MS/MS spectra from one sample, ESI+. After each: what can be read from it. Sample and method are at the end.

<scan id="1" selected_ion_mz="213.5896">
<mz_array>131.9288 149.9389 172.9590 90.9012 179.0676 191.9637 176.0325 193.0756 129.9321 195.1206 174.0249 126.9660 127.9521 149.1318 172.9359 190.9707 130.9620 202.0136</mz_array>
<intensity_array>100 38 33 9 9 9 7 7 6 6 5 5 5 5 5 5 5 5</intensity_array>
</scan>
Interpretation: Reads as inorganic or metal-containing ion. (p = 0.65). Elutes at 6.3 min.

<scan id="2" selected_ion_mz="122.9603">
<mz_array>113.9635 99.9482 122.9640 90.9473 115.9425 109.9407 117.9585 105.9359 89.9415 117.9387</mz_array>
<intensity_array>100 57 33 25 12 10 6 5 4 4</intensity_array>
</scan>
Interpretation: Reads as inorganic or metal-containing ion. (p = 0.80). Elutes at 6.2 min.

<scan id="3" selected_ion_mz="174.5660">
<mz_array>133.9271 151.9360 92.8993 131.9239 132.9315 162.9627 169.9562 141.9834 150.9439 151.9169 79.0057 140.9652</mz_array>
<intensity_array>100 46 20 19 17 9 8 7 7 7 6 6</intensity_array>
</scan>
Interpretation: Reads as inorganic or metal-containing ion. (p = 0.65). Elutes at 6.3 min.

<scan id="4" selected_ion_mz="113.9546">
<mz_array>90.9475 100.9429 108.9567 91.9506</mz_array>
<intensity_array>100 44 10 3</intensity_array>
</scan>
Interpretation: Reads as inorganic or metal-containing ion. (p = 0.80). Elutes at 6.2 min.

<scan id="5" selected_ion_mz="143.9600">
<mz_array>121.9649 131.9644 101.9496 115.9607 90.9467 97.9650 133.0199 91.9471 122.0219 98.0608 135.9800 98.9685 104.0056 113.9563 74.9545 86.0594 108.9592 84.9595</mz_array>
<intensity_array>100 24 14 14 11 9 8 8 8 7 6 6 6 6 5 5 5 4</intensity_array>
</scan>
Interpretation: Reads as inorganic or metal-containing ion. (p = 0.65). Elutes at 5.9 min.

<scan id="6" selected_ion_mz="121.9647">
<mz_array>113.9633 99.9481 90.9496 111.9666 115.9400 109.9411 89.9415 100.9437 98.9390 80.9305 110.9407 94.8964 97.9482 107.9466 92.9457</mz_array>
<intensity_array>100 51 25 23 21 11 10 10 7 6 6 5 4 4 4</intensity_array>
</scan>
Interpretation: Reads as inorganic or metal-containing ion. (p = 0.80). Elutes at 5.8 min.

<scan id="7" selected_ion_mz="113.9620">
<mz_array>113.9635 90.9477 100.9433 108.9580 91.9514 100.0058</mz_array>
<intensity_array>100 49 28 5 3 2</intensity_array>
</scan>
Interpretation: Reads as inorganic or metal-containing ion. This scan alone may not settle the call. (p = 0.65). Elutes at 6.0 min.

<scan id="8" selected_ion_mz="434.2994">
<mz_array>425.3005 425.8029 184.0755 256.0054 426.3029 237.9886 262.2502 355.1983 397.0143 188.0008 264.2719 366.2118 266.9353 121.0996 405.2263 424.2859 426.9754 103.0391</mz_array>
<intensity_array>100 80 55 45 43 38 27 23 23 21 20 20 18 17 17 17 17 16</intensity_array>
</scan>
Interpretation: No confident formula. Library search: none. Elutes at 6.0 min.
